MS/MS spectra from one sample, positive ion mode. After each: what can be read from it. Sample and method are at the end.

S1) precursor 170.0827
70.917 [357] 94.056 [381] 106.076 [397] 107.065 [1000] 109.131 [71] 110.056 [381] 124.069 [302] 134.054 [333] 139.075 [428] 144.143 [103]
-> Tentative composition C8H12NO3+. Some main peaks are unassigned, so the spectrum may be mixed. Observed at 2.7 min.

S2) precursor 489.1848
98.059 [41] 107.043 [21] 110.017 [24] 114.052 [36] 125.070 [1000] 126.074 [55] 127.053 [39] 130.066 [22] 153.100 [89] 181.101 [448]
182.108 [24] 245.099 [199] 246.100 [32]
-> Tentative composition C20H33N4O6S2+. Estimated probability 0.81. Observed at 3.6 min.
Chance of each structure for C10H16N2O3S [2M+H]+: Cyclo(L-Pro-OMet), C[S+]([O-])CCC1NC(=O)C2CCCN2C1=O, p=0.30 | not listed, p=0.70
Peaks: m/z 98.059 C5H8NO+ | m/z 125.070 C6H9N2O+ | m/z 153.100 C8H13N2O+

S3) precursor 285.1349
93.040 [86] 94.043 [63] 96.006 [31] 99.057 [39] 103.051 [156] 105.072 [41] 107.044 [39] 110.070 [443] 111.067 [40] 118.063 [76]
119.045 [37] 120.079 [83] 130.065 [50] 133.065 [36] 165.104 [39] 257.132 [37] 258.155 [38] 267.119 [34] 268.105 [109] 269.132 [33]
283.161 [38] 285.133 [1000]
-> Tentative composition C15H17N4O2+. Likely class: Carboxylic acids and derivatives. A better scan would help confirm this. Estimated probability 0.81. Observed at 4.2 min.
Chance of each structure: Phe-his, NC(Cc1ccccc1)C(=O)NC(Cc1cnc[nH]1)C(=O)O as [M+H-H2O]+, p=0.24 | CYCLO(-HIS-PHE), O=C1NC(Cc2cnc[nH]2)C(=O)NC1Cc1ccccc1 as [M+H]+, p=0.23 | not listed, p=0.53
Peaks: m/z 110.070 C5H8N3+ | m/z 120.079 C8H10N+ | m/z 130.065 C9H8N+ | m/z 133.065 C9H9O+ | m/z 268.105 C15H14N3O2+ loss of NH3 | m/z 285.133 C15H17N4O2+ precursor

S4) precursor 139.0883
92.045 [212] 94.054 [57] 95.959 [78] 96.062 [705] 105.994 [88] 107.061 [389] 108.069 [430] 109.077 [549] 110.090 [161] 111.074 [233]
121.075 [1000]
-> Neutral losses: CH2O to 109.077, CH4O to 107.061. No confident formula. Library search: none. Observed at 4.6 min.

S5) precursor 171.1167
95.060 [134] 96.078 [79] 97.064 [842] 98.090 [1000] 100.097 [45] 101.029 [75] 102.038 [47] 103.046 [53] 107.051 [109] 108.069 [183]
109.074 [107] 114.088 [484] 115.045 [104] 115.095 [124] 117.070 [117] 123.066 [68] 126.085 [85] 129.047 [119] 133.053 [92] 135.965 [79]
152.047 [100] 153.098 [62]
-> Small ions: 117.070 C9H9+. No confident formula. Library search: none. Observed at 5.1 min.

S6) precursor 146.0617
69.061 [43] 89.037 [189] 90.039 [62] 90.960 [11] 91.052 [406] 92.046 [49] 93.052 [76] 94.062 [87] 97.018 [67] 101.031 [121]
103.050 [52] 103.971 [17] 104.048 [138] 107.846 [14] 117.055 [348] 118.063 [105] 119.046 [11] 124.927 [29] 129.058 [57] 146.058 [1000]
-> The ion is C9H8NO+. Observed at 5.2 min.

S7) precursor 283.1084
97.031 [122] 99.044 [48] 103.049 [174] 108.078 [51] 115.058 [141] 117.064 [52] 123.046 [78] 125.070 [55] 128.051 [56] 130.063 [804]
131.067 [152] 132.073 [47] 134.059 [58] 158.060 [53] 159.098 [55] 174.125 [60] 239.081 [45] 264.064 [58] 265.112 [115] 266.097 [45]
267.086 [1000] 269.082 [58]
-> Small ions: 117.064 C4H9N2O2+, 103.049 C3H7N2O2+. No confident formula. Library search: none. Observed at 5.4 min.

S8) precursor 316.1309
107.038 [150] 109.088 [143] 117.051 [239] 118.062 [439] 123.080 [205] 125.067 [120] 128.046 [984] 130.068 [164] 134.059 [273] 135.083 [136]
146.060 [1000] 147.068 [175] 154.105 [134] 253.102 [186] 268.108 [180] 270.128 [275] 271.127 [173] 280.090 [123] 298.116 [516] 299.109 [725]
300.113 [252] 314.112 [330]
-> Tentative composition C16H18N3O4+. Estimated probability 0.59. Observed at 5.5 min.
Peaks: m/z 123.080 C8H11O+ | m/z 128.046 C4H6N3O2+ | m/z 134.059 C8H8NO+ | m/z 146.060 C9H8NO+ | m/z 268.108 C15H14N3O2+ loss of CH4O2 | m/z 298.116 C16H16N3O3+ loss of H2O

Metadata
Mass spectrometer: micrOTOF-Q II
Preparation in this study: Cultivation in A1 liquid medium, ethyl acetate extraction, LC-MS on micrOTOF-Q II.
Sample metadata: method: micrOTOF-Q II; extract: ethyl acetate; medium: A1 liquid medium; run type: medium control; material: bacterial culture extract
Study: Marine Bacteria from Sao / Brazil
Tags: Marine, Bacteria
